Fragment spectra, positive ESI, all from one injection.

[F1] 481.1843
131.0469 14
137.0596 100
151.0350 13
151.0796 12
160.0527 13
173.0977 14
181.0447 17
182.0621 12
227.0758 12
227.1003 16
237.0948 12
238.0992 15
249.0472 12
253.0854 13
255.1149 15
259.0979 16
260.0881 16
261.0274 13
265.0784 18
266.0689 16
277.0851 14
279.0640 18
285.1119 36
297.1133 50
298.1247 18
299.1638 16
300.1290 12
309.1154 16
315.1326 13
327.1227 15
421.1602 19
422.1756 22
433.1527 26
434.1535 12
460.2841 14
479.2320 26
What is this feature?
Losses from the precursor: C2H4O2 to 421.1602. Elutes at 3.2 min.

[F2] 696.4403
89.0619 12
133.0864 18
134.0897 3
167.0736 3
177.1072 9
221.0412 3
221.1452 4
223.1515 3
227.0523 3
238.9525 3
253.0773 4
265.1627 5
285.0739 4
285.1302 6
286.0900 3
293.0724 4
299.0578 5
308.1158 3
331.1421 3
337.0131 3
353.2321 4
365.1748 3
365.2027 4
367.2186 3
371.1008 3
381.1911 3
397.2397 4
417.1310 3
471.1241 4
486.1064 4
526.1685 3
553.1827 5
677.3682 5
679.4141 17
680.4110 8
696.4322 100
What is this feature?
Tentative composition C30H66NO16+. Elutes at 3.3 min.

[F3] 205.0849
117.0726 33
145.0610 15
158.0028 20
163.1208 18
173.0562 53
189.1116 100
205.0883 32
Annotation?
Ion formula C12H13O3+; adduct and structure open. This scan alone may not settle the call. Some main peaks are unassigned, so the spectrum may be mixed. Elutes at 3.3 min.

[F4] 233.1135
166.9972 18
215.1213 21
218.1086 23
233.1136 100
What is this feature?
Tentative composition C12H18NaO3+. This scan alone may not settle the call. Elutes at 3.4 min.

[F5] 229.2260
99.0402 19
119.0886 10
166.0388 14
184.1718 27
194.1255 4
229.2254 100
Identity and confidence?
Ion formula C13H29N2O+; adduct and structure open. This scan alone may not settle the call. Elutes at 3.4 min.

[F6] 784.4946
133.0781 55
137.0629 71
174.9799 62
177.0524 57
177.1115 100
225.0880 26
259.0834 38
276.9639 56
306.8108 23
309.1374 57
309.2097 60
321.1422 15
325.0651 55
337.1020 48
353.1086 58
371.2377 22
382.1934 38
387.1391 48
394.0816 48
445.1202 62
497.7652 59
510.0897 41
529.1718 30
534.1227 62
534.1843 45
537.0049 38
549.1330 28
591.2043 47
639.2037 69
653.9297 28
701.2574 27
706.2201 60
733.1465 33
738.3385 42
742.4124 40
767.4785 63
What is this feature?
Tentative composition C34H74NO18+. This scan alone may not settle the call. Elutes at 3.4 min.

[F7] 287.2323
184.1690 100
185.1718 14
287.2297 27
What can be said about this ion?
C15H31N2O3+; most likely C15H30N2O3 as [M+H]+. No structure assigned. This scan alone may not settle the call. Confidence 0.78. Elutes at 3.4 min.
Peak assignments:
  287.2297 precursor
  184.1690 C11H22NO+ (C4H9NO2 lost)

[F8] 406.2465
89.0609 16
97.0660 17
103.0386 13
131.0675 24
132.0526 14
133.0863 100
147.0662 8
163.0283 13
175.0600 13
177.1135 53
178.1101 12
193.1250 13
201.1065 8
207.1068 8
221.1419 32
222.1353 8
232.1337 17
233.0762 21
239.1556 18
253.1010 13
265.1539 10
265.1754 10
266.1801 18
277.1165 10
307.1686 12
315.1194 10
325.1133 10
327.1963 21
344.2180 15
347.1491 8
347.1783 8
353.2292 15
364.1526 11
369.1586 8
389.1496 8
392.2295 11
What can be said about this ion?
Small ions: 133.0863 C6H13O3+, 103.0386 C4H7O3+. Often a marker: 133.0863 (polyethylene glycol unit); isomers are possible. Elutes at 3.4 min.

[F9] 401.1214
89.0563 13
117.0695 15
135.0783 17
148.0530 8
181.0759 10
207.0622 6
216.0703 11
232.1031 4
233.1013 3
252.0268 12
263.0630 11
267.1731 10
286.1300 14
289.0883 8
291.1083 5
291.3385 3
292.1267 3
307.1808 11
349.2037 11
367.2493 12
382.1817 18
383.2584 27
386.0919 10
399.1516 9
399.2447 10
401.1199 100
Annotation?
Tentative composition C16H26KO9+. This ion alone may not settle the call. Some main peaks are unassigned, so the spectrum may be mixed. Elutes at 3.4 min.

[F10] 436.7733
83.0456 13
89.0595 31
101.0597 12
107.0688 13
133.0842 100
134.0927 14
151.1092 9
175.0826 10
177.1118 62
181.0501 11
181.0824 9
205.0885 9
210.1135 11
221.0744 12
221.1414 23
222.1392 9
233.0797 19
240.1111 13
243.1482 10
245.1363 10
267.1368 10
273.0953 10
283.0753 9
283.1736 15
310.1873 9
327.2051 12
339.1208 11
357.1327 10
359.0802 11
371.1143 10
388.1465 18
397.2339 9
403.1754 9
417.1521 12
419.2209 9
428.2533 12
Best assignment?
Small ions: 107.0688 C4H11O3+, 89.0595 C4H9O2+. Often a marker: 89.0595 (polyethylene glycol unit); isomers are possible. Elutes at 3.5 min.

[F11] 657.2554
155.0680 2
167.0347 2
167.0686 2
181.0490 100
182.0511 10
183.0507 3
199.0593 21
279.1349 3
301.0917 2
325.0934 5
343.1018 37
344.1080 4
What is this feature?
Tentative composition C34H41O13+. Confidence 0.83. Elutes at 3.5 min.
Peak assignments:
  343.1018 C15H19O9+
  199.0593 C9H11O5+
  181.0490 C9H9O4+

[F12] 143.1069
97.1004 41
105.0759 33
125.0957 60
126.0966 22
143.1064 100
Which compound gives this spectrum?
C8H15O2+; most likely C8H14O2 as [M+H]+. No structure assigned. Confidence 0.89. Elutes at 3.5 min.
Possible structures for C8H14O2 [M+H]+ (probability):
  2,4-dimethyl-5-oxohexanal, CC(=O)C(C)CC(C)C=O: 10%
  6,7-dimethyloxepan-2-one, CC1CCCC(=O)OC1C: 6%
  CCCC1CCCC(=O)O1: 5%
  gamma-Octanolactone, CCCCC1CCC(=O)O1: 5%
  not listed: 74%
Peak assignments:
  143.1064 precursor
  125.0957 C8H13O+ (H2O lost)
  97.1004 C7H13+ (CH2O2 lost)

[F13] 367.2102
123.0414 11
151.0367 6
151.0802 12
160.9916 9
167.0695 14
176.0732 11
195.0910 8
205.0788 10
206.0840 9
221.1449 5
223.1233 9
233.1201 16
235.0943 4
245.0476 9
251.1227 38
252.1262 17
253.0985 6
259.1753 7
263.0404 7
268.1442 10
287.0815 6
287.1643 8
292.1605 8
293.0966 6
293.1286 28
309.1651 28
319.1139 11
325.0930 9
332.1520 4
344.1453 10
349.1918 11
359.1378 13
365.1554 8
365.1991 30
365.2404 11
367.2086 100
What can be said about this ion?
Tentative composition C18H32NaO6+. This scan alone may not settle the call. Elutes at 3.5 min.

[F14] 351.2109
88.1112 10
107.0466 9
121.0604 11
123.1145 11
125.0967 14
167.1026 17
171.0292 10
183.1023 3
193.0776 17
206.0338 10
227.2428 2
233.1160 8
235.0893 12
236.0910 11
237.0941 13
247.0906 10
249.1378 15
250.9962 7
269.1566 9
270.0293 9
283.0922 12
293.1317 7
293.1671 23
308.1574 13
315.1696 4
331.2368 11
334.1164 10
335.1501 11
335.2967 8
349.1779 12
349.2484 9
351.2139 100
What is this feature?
Small ions: 125.0967 C8H13O+, 88.1112 C5H14N+. Elutes at 3.5 min.

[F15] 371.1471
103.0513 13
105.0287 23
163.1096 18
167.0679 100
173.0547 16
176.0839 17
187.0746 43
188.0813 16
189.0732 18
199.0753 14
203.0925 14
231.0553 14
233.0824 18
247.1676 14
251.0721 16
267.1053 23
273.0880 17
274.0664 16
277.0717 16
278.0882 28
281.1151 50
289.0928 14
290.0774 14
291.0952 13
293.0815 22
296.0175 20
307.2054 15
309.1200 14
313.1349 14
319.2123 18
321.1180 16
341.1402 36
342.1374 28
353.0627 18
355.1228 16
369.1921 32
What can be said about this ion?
Tentative composition C21H23O6+. This scan alone may not settle the call. Some main peaks are unassigned, so the spectrum may be mixed. Elutes at 3.5 min.

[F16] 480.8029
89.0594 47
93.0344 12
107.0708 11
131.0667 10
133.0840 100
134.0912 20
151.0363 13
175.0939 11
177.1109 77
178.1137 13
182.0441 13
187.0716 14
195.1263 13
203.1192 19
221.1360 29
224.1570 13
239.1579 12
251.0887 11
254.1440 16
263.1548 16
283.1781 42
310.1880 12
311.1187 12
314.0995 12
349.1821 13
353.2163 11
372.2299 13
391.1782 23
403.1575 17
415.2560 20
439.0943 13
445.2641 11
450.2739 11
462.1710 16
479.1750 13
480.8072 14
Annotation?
Small ions: 93.0344 C6H5O+, 89.0594 C4H9O2+. Often a marker: 89.0594 (polyethylene glycol unit); isomers are possible. Elutes at 3.6 min.

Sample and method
Organism: Homo sapiens
Mass spectrometer: maXis
Preparation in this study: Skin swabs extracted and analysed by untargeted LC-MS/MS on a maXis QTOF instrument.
This injection: clinical group: healthy; material: skin swab
Project: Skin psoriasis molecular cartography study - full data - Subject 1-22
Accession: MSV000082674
